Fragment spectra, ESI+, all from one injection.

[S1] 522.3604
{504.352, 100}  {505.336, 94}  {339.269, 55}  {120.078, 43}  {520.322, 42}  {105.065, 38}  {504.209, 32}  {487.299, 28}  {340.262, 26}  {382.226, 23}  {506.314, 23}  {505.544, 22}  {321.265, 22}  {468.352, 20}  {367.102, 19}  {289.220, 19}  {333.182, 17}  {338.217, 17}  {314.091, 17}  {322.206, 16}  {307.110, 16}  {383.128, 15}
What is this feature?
Losses from the precursor: NH3 to 505.336, H2O to 504.352. Small ions: 105.065 C3H9N2O2+. RT = 20.7 min

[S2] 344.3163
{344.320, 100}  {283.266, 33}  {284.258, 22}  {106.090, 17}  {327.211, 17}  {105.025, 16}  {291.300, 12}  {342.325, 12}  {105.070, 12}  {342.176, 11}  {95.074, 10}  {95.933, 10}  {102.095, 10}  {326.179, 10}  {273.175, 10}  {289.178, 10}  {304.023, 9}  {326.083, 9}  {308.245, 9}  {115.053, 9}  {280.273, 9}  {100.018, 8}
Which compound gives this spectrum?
Tentative composition C20H42NO3+. RT = 20.7 min

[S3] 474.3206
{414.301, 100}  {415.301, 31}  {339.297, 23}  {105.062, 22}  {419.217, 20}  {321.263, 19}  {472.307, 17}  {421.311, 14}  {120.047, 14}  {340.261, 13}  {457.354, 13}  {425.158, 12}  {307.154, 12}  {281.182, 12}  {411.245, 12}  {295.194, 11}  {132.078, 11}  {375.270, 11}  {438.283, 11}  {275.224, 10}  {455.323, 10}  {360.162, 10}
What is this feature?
Tentative composition C26H45NNaO5+. RT = 20.8 min

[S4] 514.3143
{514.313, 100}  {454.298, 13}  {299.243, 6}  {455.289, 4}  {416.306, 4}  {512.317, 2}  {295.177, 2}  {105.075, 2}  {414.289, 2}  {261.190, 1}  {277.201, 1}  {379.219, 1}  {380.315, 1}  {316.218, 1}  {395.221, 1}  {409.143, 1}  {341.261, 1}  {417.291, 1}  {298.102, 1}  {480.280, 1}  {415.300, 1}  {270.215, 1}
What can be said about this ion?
C28H45NNaO6+; most likely C28H45NO6 as [M+Na]+. No structure assigned. Class: Steroids and steroid derivatives. This ion alone may not settle the call. RT = 20.8 min.
Annotated peaks: 514.313 = C28H45NNaO6+ (precursor) | 416.306 = C22H42NO6+ loss of C6H3Na | 414.289 = C22H40NO6+ loss of C6H5Na | 298.102 = C15H17NNaO4+ | 277.201 = C14H29O5+

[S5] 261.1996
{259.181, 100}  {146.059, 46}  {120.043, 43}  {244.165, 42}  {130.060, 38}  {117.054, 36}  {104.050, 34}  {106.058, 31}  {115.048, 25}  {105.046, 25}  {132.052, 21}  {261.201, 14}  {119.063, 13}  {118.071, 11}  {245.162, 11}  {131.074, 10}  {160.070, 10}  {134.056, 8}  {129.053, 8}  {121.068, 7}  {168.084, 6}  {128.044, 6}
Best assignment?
Candidate ion formulas, none certain: C16H25N2O+, score 0.12. RT = 20.8 min

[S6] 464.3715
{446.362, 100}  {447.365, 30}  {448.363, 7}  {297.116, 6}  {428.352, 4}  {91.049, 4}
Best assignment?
Losses from the precursor: H2O to 446.362. RT = 20.9 min

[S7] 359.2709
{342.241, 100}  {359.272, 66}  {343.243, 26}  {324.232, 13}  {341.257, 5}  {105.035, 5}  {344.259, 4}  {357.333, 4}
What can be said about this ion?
Tentative composition C22H35N2O2+. This scan alone may not settle the call. RT = 20.9 min.
Annotated peaks: 359.272 = C22H35N2O2+ (precursor) | 342.241 = C22H32NO2+ loss of NH3 | 341.257 = C22H33N2O+ loss of H2O | 324.232 = C22H30NO+ loss of H2O + NH3 | 105.035 = C7H5O+

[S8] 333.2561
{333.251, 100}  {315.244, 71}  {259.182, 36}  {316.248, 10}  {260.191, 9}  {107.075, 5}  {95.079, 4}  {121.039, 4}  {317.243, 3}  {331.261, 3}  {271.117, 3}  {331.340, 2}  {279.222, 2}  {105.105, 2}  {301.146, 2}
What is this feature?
Losses from the precursor: H2O to 315.244. Candidate ion formulas, none certain: C20H33N2O2+, score 0.77. If right, neutral C20H32N2O2, [M+H]+. Under C20H33N2O2+: fragment formulas: 315.244 C20H31N2O+, 259.182 C16H23N2O+, 121.039 C6H5N2O+. RT = 21.0 min

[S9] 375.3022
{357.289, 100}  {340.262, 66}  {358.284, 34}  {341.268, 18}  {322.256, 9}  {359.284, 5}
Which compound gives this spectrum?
Tentative composition C23H39N2O2+. RT = 21.1 min.
Annotated peaks: 357.289 = C23H37N2O+ loss of H2O | 340.262 = C23H34NO+ loss of H2O + NH3 | 322.256 = C23H32N+ loss of 2 H2O + NH3

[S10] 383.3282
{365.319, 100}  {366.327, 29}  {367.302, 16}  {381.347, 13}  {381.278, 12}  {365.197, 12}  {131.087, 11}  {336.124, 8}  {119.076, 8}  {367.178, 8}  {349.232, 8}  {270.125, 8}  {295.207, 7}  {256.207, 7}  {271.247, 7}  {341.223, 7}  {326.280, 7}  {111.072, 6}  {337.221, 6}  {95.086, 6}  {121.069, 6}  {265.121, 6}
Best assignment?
Losses from the precursor: H2O to 365.319. Candidate ion formulas, none certain: C22H43N2O3+, score 0.59; C27H43O+, score 0.41. If right, neutral C22H42N2O3, [M+H]+. Under C22H43N2O3+: main product ions: 365.319 C22H41N2O2+, 131.087 C10H11+, 95.086 C7H11+. RT = 21.2 min

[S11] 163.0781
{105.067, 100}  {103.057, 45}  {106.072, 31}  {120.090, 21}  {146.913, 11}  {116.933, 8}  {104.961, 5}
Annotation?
C10H11O2+; most likely C10H10O2 as [M+H]+. No structure assigned. Much of the strong signal is not assigned to this ion. RT = 21.2 min

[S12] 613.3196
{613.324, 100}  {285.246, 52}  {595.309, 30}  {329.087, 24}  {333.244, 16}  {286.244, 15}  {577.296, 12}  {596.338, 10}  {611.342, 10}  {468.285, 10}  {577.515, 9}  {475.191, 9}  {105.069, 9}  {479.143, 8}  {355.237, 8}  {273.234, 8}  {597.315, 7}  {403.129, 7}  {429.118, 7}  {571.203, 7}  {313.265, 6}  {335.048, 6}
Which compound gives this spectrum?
Losses from the precursor: H2O to 595.309, 2 H2O to 577.296. RT = 21.3 min

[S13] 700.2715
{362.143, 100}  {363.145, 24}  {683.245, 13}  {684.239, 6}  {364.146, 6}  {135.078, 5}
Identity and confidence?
Losses from the precursor: NH3 to 683.245. Candidate ion formulas, none certain: C35H40F2N3O10+, score 0.67; C34H42N3O13+, score 0.22; C38H42N3O8S+, score 0.08. Under C35H40F2N3O10+: fragments: 684.239 C34H36F2N3O10+, 683.245 C35H37F2N2O10+. RT = 21.3 min

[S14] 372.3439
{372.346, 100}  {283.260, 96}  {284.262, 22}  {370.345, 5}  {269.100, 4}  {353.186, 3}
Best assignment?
Tentative composition C22H46NO3+. This scan alone may not settle the call. RT = 21.4 min

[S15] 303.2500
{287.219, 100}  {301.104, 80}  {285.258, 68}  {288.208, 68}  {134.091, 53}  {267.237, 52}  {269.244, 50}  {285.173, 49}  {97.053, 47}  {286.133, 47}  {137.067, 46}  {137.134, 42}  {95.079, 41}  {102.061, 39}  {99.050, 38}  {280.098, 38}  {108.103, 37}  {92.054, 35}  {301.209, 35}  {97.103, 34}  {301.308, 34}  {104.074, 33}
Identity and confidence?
Small ions: 97.103 C7H13+. RT = 21.4 min

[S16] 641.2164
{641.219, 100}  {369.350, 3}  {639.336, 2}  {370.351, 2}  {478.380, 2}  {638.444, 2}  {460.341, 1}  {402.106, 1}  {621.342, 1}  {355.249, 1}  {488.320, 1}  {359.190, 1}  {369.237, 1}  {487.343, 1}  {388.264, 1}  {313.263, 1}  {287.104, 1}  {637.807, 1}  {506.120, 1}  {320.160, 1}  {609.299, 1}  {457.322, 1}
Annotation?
Tentative composition C28H42KO14+. This ion alone may not settle the call. RT = 21.4 min

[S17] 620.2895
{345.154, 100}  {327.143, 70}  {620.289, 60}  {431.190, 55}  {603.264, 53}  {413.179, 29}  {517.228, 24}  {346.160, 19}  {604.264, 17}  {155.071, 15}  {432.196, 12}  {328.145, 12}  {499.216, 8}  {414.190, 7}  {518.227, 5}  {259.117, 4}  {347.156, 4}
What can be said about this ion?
[M+NH4]+ of C28H42O14; best candidate, uncertain: CC1CC(=O)OC(C)CC(=O)OC(C)CC(=O)OC(C)CC(=O)OC(C)CC(=O)OC(C)CC(=O)OC(C)CC(=O)O1. RT = 21.4 min.
Candidates for C28H42O14 [M+NH4]+, with the chance of each: CC1CC(=O)OC(C)CC(=O)OC(C)CC(=O)OC(C)CC(=O)OC(C)CC(=O)OC(C)CC(=O)OC(C)CC(=O)O1, p=64% | CCC1OC(=O)C(CC)OC(=O)C(CC)OC(=O)C(CC)OC(=O)C(CC)OC(=O)C(CC)OC(=O)C(CC)OC1=O, p=4% | other, p=32%
Annotated peaks: 620.289 = C28H46NO14+ (precursor) | 604.264 = C27H42NO14+ loss of CH4 | 603.264 = C28H43O14+ loss of NH3 | 518.227 = C23H36NO12+ loss of C5H10O2 | 517.228 = C24H37O12+ loss of C4H9NO2 | 499.216 = C24H35O11+ loss of C4H11NO3 | 431.190 = C20H31O10+ loss of C8H15NO4 | 413.179 = C20H29O9+ | 345.154 = C16H25O8+ | 327.143 = C16H23O7+ | 155.071 = C8H11O3+

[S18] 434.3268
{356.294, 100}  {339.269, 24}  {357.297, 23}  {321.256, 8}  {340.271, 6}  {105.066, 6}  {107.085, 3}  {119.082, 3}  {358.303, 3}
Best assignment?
C26H44NO4+; most likely C26H43NO4 as [M+H]+. No structure assigned. Class: Steroids and steroid derivatives. RT = 21.5 min.
Annotated peaks: 356.294 = C24H38NO+ loss of C2H6O3 | 339.269 = C24H35O+ loss of C2H9NO3 | 321.256 = C24H33+ loss of C2H11NO4

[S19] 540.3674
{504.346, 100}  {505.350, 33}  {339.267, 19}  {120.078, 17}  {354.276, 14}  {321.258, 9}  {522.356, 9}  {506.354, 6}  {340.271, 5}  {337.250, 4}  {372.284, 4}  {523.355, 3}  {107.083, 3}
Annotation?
Likely Phe-DCA, CC(CCC(=O)NC(Cc1ccccc1)C(=O)O)C1CCC2C3CCC4CC(O)CCC4(C)C3CC(O)C12C or a close isomer (C33H49NO5, [M+H]+). Class: Steroids and steroid derivatives. RT = 21.5 min.
Annotated peaks: 522.356 = C33H48NO4+ loss of H2O | 504.346 = C33H46NO3+ loss of 2 H2O | 339.267 = C24H35O+ | 337.250 = C24H33O+ | 321.258 = C24H33+

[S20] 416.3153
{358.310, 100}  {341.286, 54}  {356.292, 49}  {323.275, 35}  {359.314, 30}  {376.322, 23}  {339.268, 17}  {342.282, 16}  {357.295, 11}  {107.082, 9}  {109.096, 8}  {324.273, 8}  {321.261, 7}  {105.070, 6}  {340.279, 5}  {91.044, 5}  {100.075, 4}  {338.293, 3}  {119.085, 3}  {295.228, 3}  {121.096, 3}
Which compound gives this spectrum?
Tentative composition C26H42NO3+. This ion alone may not settle the call. RT = 21.5 min.
Annotated peaks: 358.310 = C24H40NO+ loss of C2H2O2 | 356.292 = C24H38NO+ loss of C2H4O2 | 342.282 = C23H36NO+ loss of C3H6O2 | 341.286 = C24H37O+ loss of C2H5NO2 | 339.268 = C24H35O+ loss of C2H7NO2 | 324.273 = C23H34N+ loss of C3H8O3 | 323.275 = C24H35+ loss of C2H7NO3 | 321.261 = C24H33+ loss of C2H9NO3 | 105.070 = C8H9+

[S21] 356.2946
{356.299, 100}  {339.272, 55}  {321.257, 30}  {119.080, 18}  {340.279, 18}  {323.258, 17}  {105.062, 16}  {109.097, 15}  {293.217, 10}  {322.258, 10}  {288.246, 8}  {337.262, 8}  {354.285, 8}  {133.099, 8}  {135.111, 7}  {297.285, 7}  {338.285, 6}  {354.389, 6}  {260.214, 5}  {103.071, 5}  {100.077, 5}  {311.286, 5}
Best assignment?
Losses from the precursor: H2O to 338.285, H2O + NH3 to 321.257. Small ions: 135.111 C5H15N2O2+, 119.080 C4H11N2O2+. RT = 21.5 min

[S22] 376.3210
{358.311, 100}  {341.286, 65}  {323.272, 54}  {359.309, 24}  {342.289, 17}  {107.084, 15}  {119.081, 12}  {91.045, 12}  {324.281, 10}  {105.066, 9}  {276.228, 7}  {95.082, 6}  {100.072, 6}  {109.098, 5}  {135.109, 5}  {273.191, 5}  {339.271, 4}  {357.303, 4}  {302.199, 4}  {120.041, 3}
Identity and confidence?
Losses from the precursor: H2O to 358.311, H2O + NH3 to 341.286. Candidate ion formulas, none certain: C24H42NO2+, score 0.89. If right, neutral C24H41NO2, [M+H]+. Under C24H42NO2+: fragment formulas: 358.311 C24H40NO+, 341.286 C24H37O+, 323.272 C24H35+. RT = 21.5 min

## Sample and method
Organisms in the study include: Salinispora, Pseudomonas stutzeri, Pseudomonas plecoglossicida, Bacillus velezensis
MS platform: micrOTOF-Q II
Preparation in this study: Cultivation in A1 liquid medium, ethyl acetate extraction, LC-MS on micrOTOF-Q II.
Material: culture extract
Extract: ethyl acetate
Medium: A1 liquid medium
Dataset: Dataset Creation from GNPS Molcular Networking - LOTE03
